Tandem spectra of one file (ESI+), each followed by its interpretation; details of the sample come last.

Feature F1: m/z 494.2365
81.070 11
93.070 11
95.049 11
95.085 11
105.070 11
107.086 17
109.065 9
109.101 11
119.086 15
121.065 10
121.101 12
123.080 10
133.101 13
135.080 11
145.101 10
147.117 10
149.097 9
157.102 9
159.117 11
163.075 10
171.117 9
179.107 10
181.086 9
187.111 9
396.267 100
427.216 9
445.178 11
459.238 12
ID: Candidate ion formulas, none certain: C29H36NO4S+ 0.74. The first would be C29H35NO4S as [M+H]+. Under C29H36NO4S+: assigned ions: 187.111 C13H15O+, 181.086 C10H13O3+, 179.107 C11H15O2+, 171.117 C13H15+, 163.075 C10H11O2+, 159.117 C12H15+, 157.102 C12H13+, 149.097 C10H13O+, 147.117 C11H15+, 145.101 C11H13+, 135.080 C9H11O+, 133.101 C10H13+, 123.080 C8H11O+, 121.101 C9H13+, 121.065 C8H9O+, 119.086 C9H11+, 109.101 C8H13+, 109.065 C7H9O+, 107.086 C8H11+, 105.070 C8H9+, 95.085 C7H11+, 95.049 C6H7O+, 93.070 C7H9+, 81.070 C6H9+. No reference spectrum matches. RT = 9.0 min

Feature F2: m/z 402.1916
81.070 3
91.054 4
93.070 4
95.085 3
99.044 27 C5H7O2+
105.070 3
107.086 10 C8H11+
109.101 5 C8H13+
119.086 4
121.101 4
133.101 3
151.112 23 C10H15O+
159.117 3
181.101 4 C14H13+
203.034 33 C11H7O4+ (loss of C11H21NO2)
235.060 100 C12H11O5+ (loss of C10H17NO)
321.171 3
353.172 7
385.199 4
ID: Best ion formula, uncertain: C22H28NO6+. This ion alone may not settle the call. RT = 9.9 min

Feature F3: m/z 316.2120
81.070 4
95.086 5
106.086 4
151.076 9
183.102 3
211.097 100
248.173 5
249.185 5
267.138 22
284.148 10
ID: C16H30NO5+; most likely C16H26O5 as [M+NH4]+. No structure assigned. Much of the strong signal is not assigned to this ion. RT = 10.3 min

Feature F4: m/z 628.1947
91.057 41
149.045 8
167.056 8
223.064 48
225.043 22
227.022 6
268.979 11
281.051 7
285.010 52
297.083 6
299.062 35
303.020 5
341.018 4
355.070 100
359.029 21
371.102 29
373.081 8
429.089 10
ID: Reads as siloxane background ion. RT = 11.2 min

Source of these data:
Source given for the study: Ocean Environmental Samples
Instrument: Q Exactive
Study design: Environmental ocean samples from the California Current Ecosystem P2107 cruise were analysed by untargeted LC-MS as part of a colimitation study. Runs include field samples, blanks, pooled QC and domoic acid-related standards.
Sample metadata: method: Q Exactive
Dataset: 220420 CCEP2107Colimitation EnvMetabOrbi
Keywords: Ocean
